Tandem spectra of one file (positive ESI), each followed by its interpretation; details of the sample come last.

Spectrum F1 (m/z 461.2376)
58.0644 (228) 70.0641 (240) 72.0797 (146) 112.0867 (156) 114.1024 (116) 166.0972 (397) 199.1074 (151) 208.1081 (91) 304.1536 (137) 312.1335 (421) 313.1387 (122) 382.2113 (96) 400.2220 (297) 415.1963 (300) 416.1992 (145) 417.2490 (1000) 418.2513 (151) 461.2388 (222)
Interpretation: Neutral losses: CO2 to 417.2490, C2H6O to 415.1963. By mass alone: 166.0972 C8H12N3O+, 114.1024 C5H12N3+, 112.0867 C5H10N3+. RT = 206 s

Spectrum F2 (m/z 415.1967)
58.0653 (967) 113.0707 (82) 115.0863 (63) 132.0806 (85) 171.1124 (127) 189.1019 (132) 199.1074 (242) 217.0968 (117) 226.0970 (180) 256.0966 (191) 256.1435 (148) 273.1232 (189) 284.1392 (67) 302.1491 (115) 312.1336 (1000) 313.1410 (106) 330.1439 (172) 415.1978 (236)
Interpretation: Tentative composition C21H27N4O5+. Estimated probability 0.78. RT = 208 s.
Peak assignments: 415.1978 precursor; 330.1439 C17H20N3O4+ (C4H7NO lost); 313.1410 C17H19N3O3+•; 312.1336 C17H18N3O3+; 302.1491 C16H20N3O3+; 284.1392 C16H18N3O2+; 273.1232 C15H17N2O3+; 256.1435 C15H18N3O+; 256.0966 C15H14NO3+; 226.0970 C13H12N3O+; 217.0968 C12H13N2O2+; 199.1074 C9H15N2O3+; 189.1019 C11H13N2O+; 171.1124 C8H15N2O2+; 132.0806 C9H10N+; 115.0863 C5H11N2O+; 113.0707 C5H9N2O+; 58.0653 C3H8N+

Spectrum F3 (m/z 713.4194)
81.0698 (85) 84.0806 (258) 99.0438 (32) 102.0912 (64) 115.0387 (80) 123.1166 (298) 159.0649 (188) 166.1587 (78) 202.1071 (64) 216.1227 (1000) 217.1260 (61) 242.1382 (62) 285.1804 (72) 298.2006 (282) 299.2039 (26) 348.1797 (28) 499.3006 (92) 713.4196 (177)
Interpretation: Tentative composition C36H61N2O12+. Estimated probability 0.67. RT = 208 s.
Peak assignments: 713.4196 precursor; 499.3006 C25H43N2O8+; 298.2006 C16H28NO4+; 285.1804 C14H25N2O4+; 242.1382 C12H20NO4+; 216.1227 C10H18NO4+; 202.1071 C9H16NO4+; 166.1587 C11H20N+; 159.0649 C7H11O4+; 123.1166 C9H15+; 115.0387 C5H7O3+; 102.0912 C5H12NO+; 84.0806 C5H10N+; 81.0698 C6H9+

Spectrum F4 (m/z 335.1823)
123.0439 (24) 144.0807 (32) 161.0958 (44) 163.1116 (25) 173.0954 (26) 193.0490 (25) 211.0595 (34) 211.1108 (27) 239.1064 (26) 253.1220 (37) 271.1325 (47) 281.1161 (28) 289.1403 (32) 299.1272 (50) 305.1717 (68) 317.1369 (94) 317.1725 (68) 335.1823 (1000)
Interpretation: Tentative composition C17H28NaO5+. Estimated probability 0.68. RT = 209 s.
Peak assignments: 335.1823 precursor; 317.1725 C17H26NaO4+ (H2O lost); 305.1717 C16H26NaO4+ (CH2O lost); 289.1403 C15H22NaO4+ (C2H6O lost); 211.1108 C15H15O+; 173.0954 C12H13O+; 163.1116 C11H15O+; 161.0958 C11H13O+; 123.0439 C7H7O2+
Candidates for C17H28O5 [M+Na]+, with the chance of each: 0.35 Arteether, CCOC1OC2OC3(C)CCC4C(C)CCC(C1C)C24OO3; 0.65 something else

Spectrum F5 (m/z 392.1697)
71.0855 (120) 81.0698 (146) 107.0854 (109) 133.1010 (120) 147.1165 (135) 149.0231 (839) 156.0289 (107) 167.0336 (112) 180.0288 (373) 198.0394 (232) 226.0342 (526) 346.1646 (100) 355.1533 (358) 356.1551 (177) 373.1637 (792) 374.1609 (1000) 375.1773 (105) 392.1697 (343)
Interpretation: Ion C20H26NO7+, likely [M+H]+ of C20H25NO7; structure open. Estimated probability 0.81. RT = 209 s.
Peak assignments: 392.1697 precursor; 346.1646 C19H24NO5+ (CH2O2 lost); 226.0342 C9H8NO6+; 198.0394 C8H8NO5+; 180.0288 C8H6NO4+; 167.0336 C8H7O4+; 156.0289 C6H6NO4+; 149.0231 C8H5O3+; 107.0854 C8H11+; 81.0698 C6H9+; 71.0855 C5H11+

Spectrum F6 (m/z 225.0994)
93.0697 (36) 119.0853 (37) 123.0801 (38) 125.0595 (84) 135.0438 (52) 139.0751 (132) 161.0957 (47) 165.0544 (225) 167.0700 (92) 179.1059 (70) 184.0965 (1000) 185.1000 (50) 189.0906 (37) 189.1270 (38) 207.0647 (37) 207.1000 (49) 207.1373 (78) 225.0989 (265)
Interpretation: Tentative composition C12H14N2NaO+. Likely class: Indoles and derivatives. This ion alone may not settle the call. Estimated probability 0.85. RT = 209 s.
Peak assignments: 225.0989 precursor; 184.0965 C10H13N2Na+•; 165.0544 C10H8NNa+•; 161.0957 C11H13O+ (CHN2Na lost)

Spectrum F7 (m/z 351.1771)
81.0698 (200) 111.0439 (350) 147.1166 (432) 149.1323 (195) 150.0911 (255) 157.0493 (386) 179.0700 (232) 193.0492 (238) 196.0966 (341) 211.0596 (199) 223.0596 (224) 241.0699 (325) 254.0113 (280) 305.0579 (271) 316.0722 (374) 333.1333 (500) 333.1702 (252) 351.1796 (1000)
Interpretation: By mass alone: 157.0493 C7H9O4+, 150.0911 C9H12NO+, 149.1323 C11H17+, 111.0439 C6H7O2+, 81.0698 C6H9+. RT = 211 s

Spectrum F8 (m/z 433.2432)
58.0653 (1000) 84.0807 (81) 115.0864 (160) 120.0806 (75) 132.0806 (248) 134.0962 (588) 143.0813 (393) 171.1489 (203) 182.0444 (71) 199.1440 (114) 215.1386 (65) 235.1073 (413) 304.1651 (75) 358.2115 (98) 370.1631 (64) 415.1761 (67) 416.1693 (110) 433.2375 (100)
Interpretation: Tentative composition C22H33N4O5+. This ion alone may not settle the call. Estimated probability 0.60. RT = 212 s.
Peak assignments: 358.2115 C20H28N3O3+ (C2H5NO2 lost); 304.1651 C16H22N3O3+; 235.1073 C12H15N2O3+; 215.1386 C10H19N2O3+; 199.1440 C10H19N2O2+; 182.0444 C8H8NO4+; 171.1489 C9H19N2O+; 143.0813 C6H11N2O2+; 134.0962 C9H12N+; 132.0806 C9H10N+; 120.0806 C8H10N+; 115.0864 C5H11N2O+; 84.0807 C5H10N+; 58.0653 C3H8N+

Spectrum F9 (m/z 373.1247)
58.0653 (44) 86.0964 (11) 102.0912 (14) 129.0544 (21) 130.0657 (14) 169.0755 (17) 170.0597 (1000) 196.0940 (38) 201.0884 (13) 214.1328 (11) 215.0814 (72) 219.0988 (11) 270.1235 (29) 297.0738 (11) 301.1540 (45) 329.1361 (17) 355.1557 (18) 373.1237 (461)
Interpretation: Not annotated. RT = 212 s

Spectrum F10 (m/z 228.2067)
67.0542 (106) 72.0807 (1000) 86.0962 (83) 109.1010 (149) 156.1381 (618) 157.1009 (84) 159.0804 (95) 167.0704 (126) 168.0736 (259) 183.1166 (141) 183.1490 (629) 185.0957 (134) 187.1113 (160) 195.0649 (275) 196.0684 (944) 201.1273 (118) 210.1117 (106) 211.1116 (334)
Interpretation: The ion is C12H26N3O+. A better scan would help confirm this. RT = 213 s

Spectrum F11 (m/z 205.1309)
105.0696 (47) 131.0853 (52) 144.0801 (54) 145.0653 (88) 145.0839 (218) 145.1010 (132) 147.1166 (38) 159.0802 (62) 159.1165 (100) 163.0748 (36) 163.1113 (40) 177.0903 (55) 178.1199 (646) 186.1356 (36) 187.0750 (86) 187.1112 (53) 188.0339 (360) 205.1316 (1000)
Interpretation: Tentative composition C10H18N2NaO+. A better scan would help confirm this. RT = 214 s

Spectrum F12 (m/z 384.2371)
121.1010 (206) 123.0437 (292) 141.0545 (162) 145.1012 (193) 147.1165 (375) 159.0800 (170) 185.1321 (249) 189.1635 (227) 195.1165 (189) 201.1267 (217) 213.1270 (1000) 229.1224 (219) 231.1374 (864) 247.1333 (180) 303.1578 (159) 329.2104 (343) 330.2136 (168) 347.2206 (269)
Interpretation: Ion C20H34NO6+, likely [M+NH4]+ of C20H30O6; structure open. Estimated probability 0.96. RT = 214 s.
Peak assignments: 303.1578 C18H23O4+ (C2H11NO2 lost); 201.1267 C14H17O+; 195.1165 C15H15+; 189.1635 C14H21+; 185.1321 C14H17+; 159.0800 C11H11O+; 145.1012 C11H13+; 141.0545 C7H9O3+; 123.0437 C7H7O2+

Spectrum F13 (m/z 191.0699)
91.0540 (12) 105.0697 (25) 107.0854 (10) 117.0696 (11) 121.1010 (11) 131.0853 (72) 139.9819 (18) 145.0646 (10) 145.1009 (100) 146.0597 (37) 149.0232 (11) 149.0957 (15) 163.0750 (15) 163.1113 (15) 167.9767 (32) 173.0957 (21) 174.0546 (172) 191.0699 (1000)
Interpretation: Tentative composition C11H11O3+. A better scan would help confirm this. RT = 216 s

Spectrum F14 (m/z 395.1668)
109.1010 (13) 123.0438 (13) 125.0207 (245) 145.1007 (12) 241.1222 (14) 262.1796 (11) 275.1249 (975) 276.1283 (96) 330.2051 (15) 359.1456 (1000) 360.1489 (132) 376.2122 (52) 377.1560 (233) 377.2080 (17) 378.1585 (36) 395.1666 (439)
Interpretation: Ion C18H28NaO8+, likely [M+Na]+ of C18H28O8; structure open. Estimated probability 0.82. RT = 216 s.
Peak assignments: 395.1666 precursor; 377.1560 C18H26NaO7+ (H2O lost); 275.1249 C14H20NaO4+; 125.0207 C4H6NaO3+

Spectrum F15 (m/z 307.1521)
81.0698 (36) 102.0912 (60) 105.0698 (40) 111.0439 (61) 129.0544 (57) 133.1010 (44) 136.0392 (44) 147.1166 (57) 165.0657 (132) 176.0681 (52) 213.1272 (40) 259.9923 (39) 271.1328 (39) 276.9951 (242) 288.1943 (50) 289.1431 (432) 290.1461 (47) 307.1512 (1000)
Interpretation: By mass alone: 129.0544 C6H9O3+, 111.0439 C6H7O2+, 105.0698 C8H9+, 102.0912 C5H12NO+, 81.0698 C6H9+. RT = 217 s

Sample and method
Source: Alternaria
MS platform: Q Exactive
Preparation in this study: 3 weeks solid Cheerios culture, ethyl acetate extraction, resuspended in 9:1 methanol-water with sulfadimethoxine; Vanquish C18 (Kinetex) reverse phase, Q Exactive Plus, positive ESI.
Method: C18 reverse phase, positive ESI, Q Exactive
Material: fungal culture extract
Time: 3 weeks
Extract: ethyl acetate
Study: Chemical and Genetic Fungal Diversity
MassIVE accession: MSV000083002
